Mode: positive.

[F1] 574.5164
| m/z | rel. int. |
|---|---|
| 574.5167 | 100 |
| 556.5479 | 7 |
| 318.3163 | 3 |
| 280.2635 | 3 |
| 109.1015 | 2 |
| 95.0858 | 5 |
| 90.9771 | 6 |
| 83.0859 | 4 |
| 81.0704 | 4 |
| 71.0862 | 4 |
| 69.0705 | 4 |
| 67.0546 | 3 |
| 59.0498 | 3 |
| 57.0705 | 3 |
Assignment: Ion formula C35H69NNaO3+; adduct and structure open. Likely class: Sphingolipids. This ion alone may not settle the call. tR 65.3 min.
Peaks:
- 57.0705 C4H9+
- 59.0498 C3H7O+
- 67.0546 C5H7+
- 69.0705 C5H9+
- 71.0862 C5H11+
- 81.0704 C6H9+
- 83.0859 C6H11+
- 95.0858 C7H11+
- 109.1015 C8H13+
- 280.2635 C18H34NO+
- 318.3163 C22H40N+
- 574.5167 precursor

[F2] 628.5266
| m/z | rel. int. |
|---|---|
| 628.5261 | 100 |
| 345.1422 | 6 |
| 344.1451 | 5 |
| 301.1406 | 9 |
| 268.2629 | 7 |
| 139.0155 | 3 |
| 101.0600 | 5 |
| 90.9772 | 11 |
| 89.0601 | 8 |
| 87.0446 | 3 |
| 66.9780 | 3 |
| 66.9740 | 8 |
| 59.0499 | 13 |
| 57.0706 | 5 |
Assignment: By mass alone: 101.0600 C5H9O2+, 89.0601 C4H9O2+, 87.0446 C4H7O2+, 59.0499 C3H7O+, 57.0706 C4H9+. Commonly read as 89.0601 (polyethylene glycol unit), though other structures fit. Formula: undetermined. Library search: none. tR 65.3 min.

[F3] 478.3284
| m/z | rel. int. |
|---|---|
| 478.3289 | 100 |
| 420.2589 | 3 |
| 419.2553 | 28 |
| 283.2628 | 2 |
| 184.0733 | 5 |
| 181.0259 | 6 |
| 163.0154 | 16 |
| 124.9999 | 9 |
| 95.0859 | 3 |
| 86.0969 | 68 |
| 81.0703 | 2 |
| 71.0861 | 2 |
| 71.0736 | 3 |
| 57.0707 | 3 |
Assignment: A weak lead: LPC 16:0, C24H50NO7P, [M+H-H2O]+. tR 65.3 min.
Peaks:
- 57.0707 C4H9+
- 86.0969 C5H12N+
- 95.0859 C7H11+
- 124.9999 C2H6O4P+
- 163.0154 C5H8O4P+
- 181.0259 C5H10O5P+
- 184.0733 C5H15NO4P+
- 419.2553 C21H40O6P+
- 478.3289 precursor

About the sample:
Sample origin: Bathymodiolus azoricus
Instrument: Q Exactive
Preparation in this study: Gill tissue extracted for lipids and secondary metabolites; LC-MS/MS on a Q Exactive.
Material: gill tissue
Study: Bathymodiolus comp
Tags: metabolomics
